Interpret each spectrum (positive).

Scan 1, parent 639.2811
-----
mz: 457.376, RelativeIntensity: 13
mz: 492.222, RelativeIntensity: 13
mz: 535.233, RelativeIntensity: 14, ann: C32H31N4O4+
mz: 547.229, RelativeIntensity: 18, ann: C30H33N3O7+•
mz: 561.256, RelativeIntensity: 66, ann: C32H37N2O7+ loss of C4H2N2
mz: 562.257, RelativeIntensity: 29
mz: 577.310, RelativeIntensity: 17
mz: 579.255, RelativeIntensity: 15
mz: 589.245, RelativeIntensity: 21, ann: C35H33N4O5+ loss of CH6O2
mz: 590.257, RelativeIntensity: 13, ann: C35H34N4O5+•
mz: 621.268, RelativeIntensity: 29, ann: C36H37N4O6+ loss of H2O
mz: 622.276, RelativeIntensity: 19, ann: C36H38N4O6+•
mz: 637.450, RelativeIntensity: 13
mz: 639.283, RelativeIntensity: 100, ann: precursor
-----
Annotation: Best ion formula, uncertain: C36H39N4O7+. Confidence 0.80. RT 7.3 min.

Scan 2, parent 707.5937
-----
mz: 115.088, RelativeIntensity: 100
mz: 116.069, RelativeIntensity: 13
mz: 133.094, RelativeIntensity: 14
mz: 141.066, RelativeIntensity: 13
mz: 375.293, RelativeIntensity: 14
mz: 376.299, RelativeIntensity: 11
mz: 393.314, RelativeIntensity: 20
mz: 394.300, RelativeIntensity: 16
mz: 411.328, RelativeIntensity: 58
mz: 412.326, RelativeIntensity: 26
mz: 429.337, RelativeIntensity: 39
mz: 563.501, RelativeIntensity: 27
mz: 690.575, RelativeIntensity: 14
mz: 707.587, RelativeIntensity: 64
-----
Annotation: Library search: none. Formula: undetermined. Fragments with one fitting formula: 115.088 C5H11N2O+. RT 7.8 min.

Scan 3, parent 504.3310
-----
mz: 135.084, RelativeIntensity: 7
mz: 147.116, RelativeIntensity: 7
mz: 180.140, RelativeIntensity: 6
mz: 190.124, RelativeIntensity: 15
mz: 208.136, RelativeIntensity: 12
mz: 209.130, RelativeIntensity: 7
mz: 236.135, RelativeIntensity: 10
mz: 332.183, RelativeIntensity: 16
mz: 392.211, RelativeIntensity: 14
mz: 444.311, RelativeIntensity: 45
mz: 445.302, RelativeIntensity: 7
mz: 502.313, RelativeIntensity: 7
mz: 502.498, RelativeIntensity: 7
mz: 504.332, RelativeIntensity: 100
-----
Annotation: Best ion formula, uncertain: C29H46NO6+. RT 7.7 min.

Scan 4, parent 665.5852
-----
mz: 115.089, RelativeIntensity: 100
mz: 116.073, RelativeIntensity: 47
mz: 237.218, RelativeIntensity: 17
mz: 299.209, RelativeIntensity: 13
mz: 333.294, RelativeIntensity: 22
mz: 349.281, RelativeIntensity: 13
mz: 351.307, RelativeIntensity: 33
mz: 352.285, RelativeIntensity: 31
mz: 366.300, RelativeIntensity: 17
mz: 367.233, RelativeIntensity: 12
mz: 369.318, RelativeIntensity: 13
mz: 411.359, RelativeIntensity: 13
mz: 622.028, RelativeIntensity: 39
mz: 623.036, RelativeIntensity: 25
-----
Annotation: Best ion formula, uncertain: C40H77N2O5+. A better scan would help confirm this. Much of the strong signal is not assigned to this ion. RT 7.8 min.

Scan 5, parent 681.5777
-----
mz: 115.087, RelativeIntensity: 100, ann: C5H11N2O+
mz: 116.074, RelativeIntensity: 24
mz: 159.078, RelativeIntensity: 31, ann: C6H11N2O3+
mz: 265.251, RelativeIntensity: 22
mz: 350.275, RelativeIntensity: 24
mz: 367.290, RelativeIntensity: 21, ann: C25H37NO+•
mz: 385.305, RelativeIntensity: 38, ann: C21H41N2O4+
mz: 403.313, RelativeIntensity: 33
mz: 414.354, RelativeIntensity: 23
mz: 439.384, RelativeIntensity: 19
mz: 663.564, RelativeIntensity: 19, ann: C40H75N2O5+ loss of H2O
mz: 679.462, RelativeIntensity: 21
mz: 679.603, RelativeIntensity: 34
mz: 681.585, RelativeIntensity: 39, ann: precursor
-----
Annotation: Best ion formula, uncertain: C40H77N2O6+. Confidence 0.58. RT 8.1 min.
Ranked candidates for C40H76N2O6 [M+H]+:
- 20% CCCCCCCCCCCCCC(CC(=O)NC(CCCN)C(=O)O)OC(=O)C(O)CCCCCCCCC1CC1CCCCCC
- 80% other

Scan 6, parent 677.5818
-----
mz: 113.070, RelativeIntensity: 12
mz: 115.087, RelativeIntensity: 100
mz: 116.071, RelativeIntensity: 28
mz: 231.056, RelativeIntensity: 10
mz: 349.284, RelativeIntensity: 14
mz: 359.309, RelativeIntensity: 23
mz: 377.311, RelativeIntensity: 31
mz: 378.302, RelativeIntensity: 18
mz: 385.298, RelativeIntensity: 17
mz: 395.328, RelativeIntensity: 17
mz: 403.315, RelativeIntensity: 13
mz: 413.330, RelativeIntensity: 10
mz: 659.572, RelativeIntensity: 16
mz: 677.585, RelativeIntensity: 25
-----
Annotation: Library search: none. Formula candidates: C41H77N2O5+ (79% of fragment height). Precursor loses H2O to 659.572. Fragments with one fitting formula: 116.071 C5H10NO2+, 115.087 C5H11N2O+. RT 7.7 min.

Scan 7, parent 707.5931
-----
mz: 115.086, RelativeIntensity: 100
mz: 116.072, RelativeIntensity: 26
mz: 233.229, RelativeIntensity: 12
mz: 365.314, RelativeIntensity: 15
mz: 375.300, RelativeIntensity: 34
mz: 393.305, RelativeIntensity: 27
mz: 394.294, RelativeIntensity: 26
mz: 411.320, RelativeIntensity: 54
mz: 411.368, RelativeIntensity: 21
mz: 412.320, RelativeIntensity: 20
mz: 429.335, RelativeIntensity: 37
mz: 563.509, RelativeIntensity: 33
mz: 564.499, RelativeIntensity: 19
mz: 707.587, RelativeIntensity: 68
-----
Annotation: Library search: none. Formula: undetermined. Fragments with one fitting formula: 115.086 C5H11N2O+. RT 7.8 min.

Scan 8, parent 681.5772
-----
mz: 115.088, RelativeIntensity: 100, ann: C5H11N2O+
mz: 159.078, RelativeIntensity: 18, ann: C6H11N2O3+
mz: 173.091, RelativeIntensity: 11, ann: C7H13N2O3+
mz: 339.304, RelativeIntensity: 11, ann: C25H39+
mz: 349.289, RelativeIntensity: 48, ann: C26H37+
mz: 350.280, RelativeIntensity: 12
mz: 367.303, RelativeIntensity: 23
mz: 368.284, RelativeIntensity: 25, ann: C24H36N2O+•
mz: 385.311, RelativeIntensity: 76
mz: 386.294, RelativeIntensity: 10
mz: 403.327, RelativeIntensity: 30
mz: 404.331, RelativeIntensity: 12
mz: 411.360, RelativeIntensity: 20, ann: C24H47N2O3+
mz: 681.582, RelativeIntensity: 73, ann: precursor
-----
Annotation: Best ion formula, uncertain: C40H77N2O6+. Confidence 0.55. RT 6.8 min.
Ranked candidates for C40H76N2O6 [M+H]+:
- 20% CCCCCCCCCCCCCC(CC(=O)NC(CCCN)C(=O)O)OC(=O)C(O)CCCCCCCCC1CC1CCCCCC
- 3% CCCCCCCCCCCCCC(CC(=O)NC(CCCN)C(=O)O)OC(=O)CC(O)CCCCCCCC1CC1CCCCCC
- 77% other

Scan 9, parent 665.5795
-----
mz: 109.102, RelativeIntensity: 21, ann: C8H13+
mz: 115.088, RelativeIntensity: 100, ann: C5H11N2O+
mz: 116.072, RelativeIntensity: 20, ann: C5H10NO2+
mz: 237.228, RelativeIntensity: 19
mz: 333.292, RelativeIntensity: 16, ann: C21H37N2O+
mz: 351.302, RelativeIntensity: 26, ann: C21H39N2O2+
mz: 352.281, RelativeIntensity: 24
mz: 365.316, RelativeIntensity: 21, ann: C22H41N2O2+
mz: 369.308, RelativeIntensity: 48
mz: 370.325, RelativeIntensity: 18
mz: 622.032, RelativeIntensity: 49
mz: 662.422, RelativeIntensity: 16
mz: 663.441, RelativeIntensity: 16
mz: 665.586, RelativeIntensity: 27, ann: precursor
-----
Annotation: Best ion formula, uncertain: C40H77N2O5+. A better scan would help confirm this. Confidence 0.80. RT 8.1 min.
Ranked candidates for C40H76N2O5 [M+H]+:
- 14% CCCCCCCCCCCCCC(CC(=O)NC(CCCN)C(=O)O)OC(=O)CCCCCCCCCC1CC1CCCCCC
- 11% CCCCCCCCCC=CCCCCCCCC(=O)OC(CCCCCCCC)CCCCCCC(=O)NC(CCCN)C(=O)O
- 75% other

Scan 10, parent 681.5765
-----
mz: 115.088, RelativeIntensity: 100, ann: C5H11N2O+
mz: 116.069, RelativeIntensity: 22
mz: 133.097, RelativeIntensity: 17, ann: C5H13N2O2+
mz: 141.068, RelativeIntensity: 22
mz: 173.097, RelativeIntensity: 11, ann: C12H13O+
mz: 349.288, RelativeIntensity: 27
mz: 367.295, RelativeIntensity: 32, ann: C21H39N2O3+
mz: 368.285, RelativeIntensity: 23, ann: C24H36N2O+•
mz: 385.307, RelativeIntensity: 46, ann: C21H41N2O4+
mz: 386.313, RelativeIntensity: 13
mz: 403.317, RelativeIntensity: 34, ann: C21H43N2O5+
mz: 404.325, RelativeIntensity: 12
mz: 663.573, RelativeIntensity: 11
mz: 681.584, RelativeIntensity: 60, ann: precursor
-----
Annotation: Best ion formula, uncertain: C40H77N2O6+. Confidence 0.60. RT 6.8 min.
Ranked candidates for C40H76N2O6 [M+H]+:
- 37% CCCCCCCCCCCCCC(CC(=O)NC(CCCN)C(=O)O)OC(=O)C(O)CCCCCCCCC1CC1CCCCCC
- 11% CCCCCCCCCCCCCC(CC(=O)NC(CCCN)C(=O)O)OC(=O)CC(O)CCCCCCCC1CC1CCCCCC
- 52% other

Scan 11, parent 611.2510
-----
mz: 479.208, RelativeIntensity: 10, ann: C29H27N4O3+
mz: 487.226, RelativeIntensity: 12
mz: 502.192, RelativeIntensity: 10, ann: C32H26N2O4+•
mz: 505.223, RelativeIntensity: 19
mz: 533.223, RelativeIntensity: 42, ann: C32H29N4O4+ loss of C2H6O3
mz: 534.221, RelativeIntensity: 29, ann: C29H32N3O7+ loss of C5H3N
mz: 550.225, RelativeIntensity: 15
mz: 551.231, RelativeIntensity: 10, ann: C32H31N4O5+ loss of C2H4O2
mz: 552.248, RelativeIntensity: 16, ann: C33H34N3O5+ loss of CHNO2
mz: 561.201, RelativeIntensity: 18
mz: 562.206, RelativeIntensity: 11
mz: 593.237, RelativeIntensity: 41, ann: C34H33N4O6+ loss of H2O
mz: 594.245, RelativeIntensity: 34, ann: C34H34N4O6+•
mz: 611.252, RelativeIntensity: 100, ann: precursor
-----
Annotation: Best ion formula, uncertain: C34H35N4O7+. Likely class: Tetrapyrroles and derivatives. Confidence 0.82. RT 6.8 min.
Ranked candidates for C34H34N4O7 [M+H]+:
- 15% C=Cc1c(C)c2cc3[nH]c(cc4nc(cc5nc(cc1[nH]2)C(C(O)O)=C5CCC(=O)O)C(CCC(=O)O)=C4C)c(CO)c3C=C
- 6% C=CC1=C(CO)c2cc3[nH]c(cc4nc(cc5[nH]c(cc1n2)c(C)c5C=C)C(C(O)O)=C4CCC(=O)O)c(CCC(=O)O)c3C
- 79% other

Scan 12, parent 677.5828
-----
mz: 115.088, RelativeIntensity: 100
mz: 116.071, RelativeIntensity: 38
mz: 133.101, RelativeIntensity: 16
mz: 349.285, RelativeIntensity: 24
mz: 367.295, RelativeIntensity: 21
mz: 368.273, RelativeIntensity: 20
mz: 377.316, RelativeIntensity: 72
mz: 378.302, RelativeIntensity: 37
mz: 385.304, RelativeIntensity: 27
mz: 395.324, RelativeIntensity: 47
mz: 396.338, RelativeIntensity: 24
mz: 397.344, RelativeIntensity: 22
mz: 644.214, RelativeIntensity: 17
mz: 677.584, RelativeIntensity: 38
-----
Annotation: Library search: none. Formula candidates: C41H77N2O5+ (81% of fragment height). Fragments with one fitting formula: 116.071 C5H10NO2+, 115.088 C5H11N2O+. RT 7.2 min.

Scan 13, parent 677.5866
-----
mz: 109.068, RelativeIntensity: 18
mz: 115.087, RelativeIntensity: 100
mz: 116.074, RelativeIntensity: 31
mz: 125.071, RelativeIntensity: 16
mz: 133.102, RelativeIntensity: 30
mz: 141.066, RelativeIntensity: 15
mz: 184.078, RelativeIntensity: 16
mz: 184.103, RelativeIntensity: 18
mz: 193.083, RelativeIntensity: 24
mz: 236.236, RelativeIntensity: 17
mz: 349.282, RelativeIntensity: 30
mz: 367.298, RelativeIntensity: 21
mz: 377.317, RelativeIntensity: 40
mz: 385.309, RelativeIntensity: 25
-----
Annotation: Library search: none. Formula: undetermined. Fragments with one fitting formula: 133.102 C10H13+, 115.087 C5H11N2O+. RT 6.8 min.

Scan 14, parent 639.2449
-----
mz: 480.214, RelativeIntensity: 20
mz: 506.196, RelativeIntensity: 20
mz: 517.222, RelativeIntensity: 36
mz: 518.227, RelativeIntensity: 16
mz: 535.234, RelativeIntensity: 40
mz: 551.229, RelativeIntensity: 16, ann: C32H31N4O5+ loss of C3H4O3
mz: 552.235, RelativeIntensity: 84
mz: 553.242, RelativeIntensity: 27
mz: 561.213, RelativeIntensity: 19, ann: C33H29N4O5+ loss of C2H6O3
mz: 579.222, RelativeIntensity: 50, ann: C33H31N4O6+ loss of C2H4O2
mz: 580.226, RelativeIntensity: 27
mz: 621.231, RelativeIntensity: 37, ann: C35H33N4O7+ loss of H2O
mz: 622.232, RelativeIntensity: 17
mz: 639.244, RelativeIntensity: 100, ann: precursor
-----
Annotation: Likely formula C35H34N4O8 ([M+H]+, ion C35H35N4O8+). Likely class: Tetrapyrroles and derivatives. Confidence 0.95. RT 6.8 min.

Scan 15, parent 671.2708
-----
mz: 479.208, RelativeIntensity: 20
mz: 489.193, RelativeIntensity: 59
mz: 490.218, RelativeIntensity: 18, ann: C24H32N3O8+
mz: 507.204, RelativeIntensity: 24
mz: 520.211, RelativeIntensity: 100
mz: 521.212, RelativeIntensity: 29
mz: 522.231, RelativeIntensity: 16
mz: 524.203, RelativeIntensity: 15
mz: 538.216, RelativeIntensity: 27
mz: 603.212, RelativeIntensity: 14
mz: 635.260, RelativeIntensity: 29
mz: 653.258, RelativeIntensity: 16, ann: C36H37N4O8+ loss of H2O
mz: 654.250, RelativeIntensity: 15, ann: C36H36N3O9+ loss of NH3
mz: 671.271, RelativeIntensity: 22, ann: precursor
-----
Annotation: Best ion formula, uncertain: C36H39N4O9+. A better scan would help confirm this. Confidence 0.71. RT 7.2 min.

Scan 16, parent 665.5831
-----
mz: 115.087, RelativeIntensity: 100, ann: C5H11N2O+
mz: 159.078, RelativeIntensity: 17
mz: 238.219, RelativeIntensity: 15
mz: 348.323, RelativeIntensity: 16
mz: 349.285, RelativeIntensity: 19, ann: C21H37N2O2+
mz: 351.304, RelativeIntensity: 56, ann: C26H39+
mz: 352.287, RelativeIntensity: 28
mz: 352.312, RelativeIntensity: 19, ann: C26H40+•
mz: 369.313, RelativeIntensity: 32, ann: C21H41N2O3+
mz: 370.314, RelativeIntensity: 13
mz: 385.308, RelativeIntensity: 32, ann: C21H41N2O4+
mz: 622.037, RelativeIntensity: 26
mz: 663.467, RelativeIntensity: 16
mz: 665.583, RelativeIntensity: 31, ann: precursor
-----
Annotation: Best ion formula, uncertain: C40H77N2O5+. Likely class: Carboxylic acids and derivatives. Confidence 0.84. RT 7.9 min.
Ranked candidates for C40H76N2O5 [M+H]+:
- 15% CCCCCCCCCCCCCC(CC(=O)NC(CCCN)C(=O)O)OC(=O)CCCCCCCCCC1CC1CCCCCC
- 11% CCCCCCCCCC=CCCCCCCCC(=O)OC(CCCCCCCC)CCCCCCC(=O)NC(CCCN)C(=O)O
- 74% other

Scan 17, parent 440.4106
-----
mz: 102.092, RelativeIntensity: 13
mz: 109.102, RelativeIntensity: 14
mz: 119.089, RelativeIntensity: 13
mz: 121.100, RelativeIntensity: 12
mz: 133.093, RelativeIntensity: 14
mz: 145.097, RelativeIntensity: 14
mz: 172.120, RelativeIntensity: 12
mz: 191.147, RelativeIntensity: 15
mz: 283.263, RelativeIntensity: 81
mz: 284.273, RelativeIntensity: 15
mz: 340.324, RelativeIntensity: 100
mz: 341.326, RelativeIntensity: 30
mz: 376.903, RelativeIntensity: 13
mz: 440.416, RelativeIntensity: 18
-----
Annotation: Best ion formula, uncertain: C27H54NO3+. RT 6.8 min.

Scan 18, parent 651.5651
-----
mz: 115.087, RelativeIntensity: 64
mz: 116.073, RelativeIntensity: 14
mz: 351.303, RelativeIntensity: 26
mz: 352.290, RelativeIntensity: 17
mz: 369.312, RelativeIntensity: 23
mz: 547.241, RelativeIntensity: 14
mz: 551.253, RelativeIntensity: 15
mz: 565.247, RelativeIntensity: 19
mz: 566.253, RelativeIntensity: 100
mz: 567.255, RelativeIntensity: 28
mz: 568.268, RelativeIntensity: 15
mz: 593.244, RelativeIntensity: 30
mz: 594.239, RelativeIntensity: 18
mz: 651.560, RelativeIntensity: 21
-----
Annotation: Ion formula C39H75N2O5+; adduct and structure open. A better scan would help confirm this. Much of the strong signal is not assigned to this ion. RT 7.1 min.

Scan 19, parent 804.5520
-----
mz: 146.983, RelativeIntensity: 50
mz: 184.074, RelativeIntensity: 100, ann: C5H15NO4P+
mz: 185.072, RelativeIntensity: 13
mz: 193.112, RelativeIntensity: 15
mz: 314.172, RelativeIntensity: 15, ann: C12H29NO6P+
mz: 502.330, RelativeIntensity: 17, ann: C26H49NO6P+
mz: 599.496, RelativeIntensity: 14
mz: 621.478, RelativeIntensity: 77
mz: 622.493, RelativeIntensity: 44
mz: 623.519, RelativeIntensity: 13
mz: 745.475, RelativeIntensity: 23, ann: C43H70O8P+ loss of C3H9N
mz: 746.476, RelativeIntensity: 33, ann: C42H69NO8P+ loss of C4H10
mz: 747.478, RelativeIntensity: 19
mz: 751.506, RelativeIntensity: 14, ann: C46H72O6P+ loss of 2 H2O + NH3
-----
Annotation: Likely the lipid PC 38:7 (C46H78NO8P, [M+H]+). Confidence 0.78. RT 8.1 min.

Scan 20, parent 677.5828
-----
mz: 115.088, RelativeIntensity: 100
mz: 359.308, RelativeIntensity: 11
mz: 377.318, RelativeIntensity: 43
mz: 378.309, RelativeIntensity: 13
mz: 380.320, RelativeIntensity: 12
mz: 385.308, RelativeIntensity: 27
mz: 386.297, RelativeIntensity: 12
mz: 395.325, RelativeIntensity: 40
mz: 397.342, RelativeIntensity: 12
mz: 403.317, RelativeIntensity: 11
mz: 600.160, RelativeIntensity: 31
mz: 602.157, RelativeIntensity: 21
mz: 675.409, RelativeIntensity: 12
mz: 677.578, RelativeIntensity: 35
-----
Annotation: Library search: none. Formula: undetermined. Fragments with one fitting formula: 115.088 C5H11N2O+. RT 7.7 min.

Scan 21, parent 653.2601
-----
mz: 115.088, RelativeIntensity: 27
mz: 479.213, RelativeIntensity: 12
mz: 480.223, RelativeIntensity: 12
mz: 494.238, RelativeIntensity: 15
mz: 517.227, RelativeIntensity: 22
mz: 518.226, RelativeIntensity: 12, ann: C29H32N3O6+
mz: 535.240, RelativeIntensity: 10
mz: 579.225, RelativeIntensity: 100, ann: C33H31N4O6+ loss of C3H6O2
mz: 580.227, RelativeIntensity: 27
mz: 593.242, RelativeIntensity: 12, ann: C34H33N4O6+ loss of C2H4O2
mz: 594.247, RelativeIntensity: 31
mz: 621.237, RelativeIntensity: 28, ann: C35H33N4O7+ loss of CH4O
mz: 622.240, RelativeIntensity: 18, ann: C35H34N4O7+•
mz: 653.258, RelativeIntensity: 76, ann: precursor
-----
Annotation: Best ion formula, uncertain: C36H37N4O8+. This ion alone may not settle the call. Confidence 0.69. RT 7.2 min.

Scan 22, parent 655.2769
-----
mz: 115.086, RelativeIntensity: 48, ann: C5H11N2O+
mz: 490.197, RelativeIntensity: 100, ann: C27H28N3O6+
mz: 491.202, RelativeIntensity: 47
mz: 492.212, RelativeIntensity: 16, ann: C27H30N3O6+
mz: 501.229, RelativeIntensity: 17
mz: 550.252, RelativeIntensity: 20, ann: C30H36N3O7+
mz: 551.259, RelativeIntensity: 22, ann: C34H35N2O5+
mz: 568.270, RelativeIntensity: 31
mz: 599.226, RelativeIntensity: 20
mz: 605.236, RelativeIntensity: 52, ann: C35H33N4O6+ loss of CH6O2
mz: 606.239, RelativeIntensity: 23
mz: 637.271, RelativeIntensity: 25, ann: C36H37N4O7+ loss of H2O
mz: 653.257, RelativeIntensity: 16
mz: 655.281, RelativeIntensity: 34, ann: precursor
-----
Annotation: Best ion formula, uncertain: C36H39N4O8+. Likely class: Tetrapyrroles and derivatives. Confidence 0.69. RT 7.4 min.

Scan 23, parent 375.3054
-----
mz: 157.104, RelativeIntensity: 14
mz: 167.087, RelativeIntensity: 13, ann: C13H11+
mz: 169.103, RelativeIntensity: 14, ann: C13H13+
mz: 195.117, RelativeIntensity: 25, ann: C15H15+
mz: 208.125, RelativeIntensity: 24, ann: C16H16+•
mz: 209.132, RelativeIntensity: 44, ann: C16H17+
mz: 223.148, RelativeIntensity: 41, ann: C17H19+
mz: 233.137, RelativeIntensity: 19
mz: 234.140, RelativeIntensity: 21, ann: C18H18+•
mz: 235.149, RelativeIntensity: 40, ann: C18H19+
mz: 249.165, RelativeIntensity: 85, ann: C19H21+
mz: 250.176, RelativeIntensity: 91
mz: 251.180, RelativeIntensity: 33
mz: 375.306, RelativeIntensity: 100, ann: precursor
-----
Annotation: Best ion formula, uncertain: C28H39+. A better scan would help confirm this. Confidence 0.75. RT 8.0 min.

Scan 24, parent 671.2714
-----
mz: 115.090, RelativeIntensity: 18
mz: 301.201, RelativeIntensity: 18
mz: 451.208, RelativeIntensity: 20
mz: 479.214, RelativeIntensity: 21
mz: 489.191, RelativeIntensity: 60
mz: 490.191, RelativeIntensity: 21
mz: 520.208, RelativeIntensity: 100
mz: 520.249, RelativeIntensity: 20, ann: C34H34NO4+
mz: 521.226, RelativeIntensity: 26
mz: 522.217, RelativeIntensity: 25, ann: C35H28N3O2+
mz: 538.226, RelativeIntensity: 26, ann: C33H32NO6+
mz: 565.227, RelativeIntensity: 17
mz: 623.036, RelativeIntensity: 26
mz: 669.457, RelativeIntensity: 19
-----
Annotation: Best ion formula, uncertain: C36H39N4O9+. A better scan would help confirm this. Confidence 0.70. RT 7.1 min.

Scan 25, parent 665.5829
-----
mz: 115.088, RelativeIntensity: 100, ann: C5H11N2O+
mz: 116.090, RelativeIntensity: 12
mz: 237.220, RelativeIntensity: 22, ann: C16H29O+
mz: 333.296, RelativeIntensity: 14
mz: 351.303, RelativeIntensity: 64
mz: 352.287, RelativeIntensity: 34, ann: C21H38NO3+
mz: 365.317, RelativeIntensity: 13, ann: C22H41N2O2+
mz: 369.315, RelativeIntensity: 52
mz: 385.304, RelativeIntensity: 18, ann: C21H41N2O4+
mz: 387.323, RelativeIntensity: 25, ann: C21H43N2O4+
mz: 606.271, RelativeIntensity: 19
mz: 622.023, RelativeIntensity: 41
mz: 663.479, RelativeIntensity: 14
mz: 665.586, RelativeIntensity: 50, ann: precursor
-----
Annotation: Best ion formula, uncertain: C40H77N2O5+. Likely class: Carboxylic acids and derivatives. Confidence 0.82. RT 8.1 min.
Ranked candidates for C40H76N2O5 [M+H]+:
- 19% CCCCCCCCCCCCCC(CC(=O)NC(CCCN)C(=O)O)OC(=O)CCCCCCCCCC1CC1CCCCCC
- 15% CCCCCCCCCC=CCCCCCCCC(=O)OC(CCCCCCCC)CCCCCCC(=O)NC(CCCN)C(=O)O
- 66% other

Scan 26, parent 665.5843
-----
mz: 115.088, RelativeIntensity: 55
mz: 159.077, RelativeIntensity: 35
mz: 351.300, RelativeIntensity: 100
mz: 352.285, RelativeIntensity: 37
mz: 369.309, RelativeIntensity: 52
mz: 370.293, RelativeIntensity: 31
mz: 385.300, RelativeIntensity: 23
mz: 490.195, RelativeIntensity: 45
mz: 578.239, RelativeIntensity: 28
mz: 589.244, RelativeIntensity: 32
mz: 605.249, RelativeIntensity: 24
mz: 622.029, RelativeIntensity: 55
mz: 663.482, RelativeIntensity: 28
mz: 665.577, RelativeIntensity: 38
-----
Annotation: Ion formula C40H77N2O5+; adduct and structure open. A better scan would help confirm this. RT 7.8 min.

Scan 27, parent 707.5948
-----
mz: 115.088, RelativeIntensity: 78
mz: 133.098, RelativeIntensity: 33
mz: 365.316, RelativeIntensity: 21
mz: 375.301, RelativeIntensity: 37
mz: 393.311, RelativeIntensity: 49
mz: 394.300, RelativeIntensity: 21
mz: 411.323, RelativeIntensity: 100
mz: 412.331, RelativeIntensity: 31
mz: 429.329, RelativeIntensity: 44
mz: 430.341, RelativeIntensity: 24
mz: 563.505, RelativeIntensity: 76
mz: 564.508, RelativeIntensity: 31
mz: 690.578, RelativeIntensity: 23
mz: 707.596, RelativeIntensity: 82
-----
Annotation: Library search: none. Formula: undetermined. Fragments with one fitting formula: 115.088 C5H11N2O+. RT 7.9 min.

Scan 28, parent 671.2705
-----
mz: 479.209, RelativeIntensity: 16
mz: 489.184, RelativeIntensity: 39
mz: 506.183, RelativeIntensity: 22
mz: 507.197, RelativeIntensity: 18
mz: 508.218, RelativeIntensity: 14
mz: 520.212, RelativeIntensity: 100
mz: 521.211, RelativeIntensity: 46
mz: 522.209, RelativeIntensity: 20, ann: C29H32NO8+
mz: 523.194, RelativeIntensity: 26
mz: 538.214, RelativeIntensity: 33, ann: C35H28N3O3+
mz: 603.215, RelativeIntensity: 21
mz: 635.253, RelativeIntensity: 17, ann: C36H35N4O7+ loss of 2 H2O
mz: 653.250, RelativeIntensity: 20
mz: 671.263, RelativeIntensity: 17
-----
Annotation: Best ion formula, uncertain: C36H39N4O9+. A better scan would help confirm this. Confidence 0.70. RT 7.1 min.

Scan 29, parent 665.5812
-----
mz: 115.088, RelativeIntensity: 87, ann: C5H11N2O+
mz: 116.070, RelativeIntensity: 15, ann: C5H10NO2+
mz: 133.097, RelativeIntensity: 25, ann: C5H13N2O2+
mz: 237.224, RelativeIntensity: 33
mz: 333.289, RelativeIntensity: 19, ann: C21H37N2O+
mz: 351.303, RelativeIntensity: 57
mz: 352.295, RelativeIntensity: 21
mz: 366.300, RelativeIntensity: 17, ann: C22H40NO3+
mz: 369.310, RelativeIntensity: 44, ann: C21H41N2O3+
mz: 369.754, RelativeIntensity: 15
mz: 370.319, RelativeIntensity: 23
mz: 565.376, RelativeIntensity: 15
mz: 622.031, RelativeIntensity: 100
mz: 665.576, RelativeIntensity: 20, ann: precursor
-----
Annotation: Best ion formula, uncertain: C40H77N2O5+. Confidence 0.58. RT 7.6 min.
Ranked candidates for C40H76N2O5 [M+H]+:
- 14% CCCCCCCCCC=CCCCCCCCC(=O)OC(CCCCCCCC)CCCCCCC(=O)NC(CCCN)C(=O)O
- 7% CCCCCCCCCCCCCC(CC(=O)NC(CCCN)C(=O)O)OC(=O)CCCCCCCCCC1CC1CCCCCC
- 79% other

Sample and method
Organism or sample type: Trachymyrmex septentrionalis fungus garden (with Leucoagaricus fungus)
Instrument: maXis
Health: healthy
Extract: dichloromethane-methanol 2:1
Setting: North Carolina (colony collection site)
Method: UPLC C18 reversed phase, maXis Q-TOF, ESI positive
Latitude and longitude as deposited: 35.86 N, 78.76 W
Material: fungus garden
Dataset: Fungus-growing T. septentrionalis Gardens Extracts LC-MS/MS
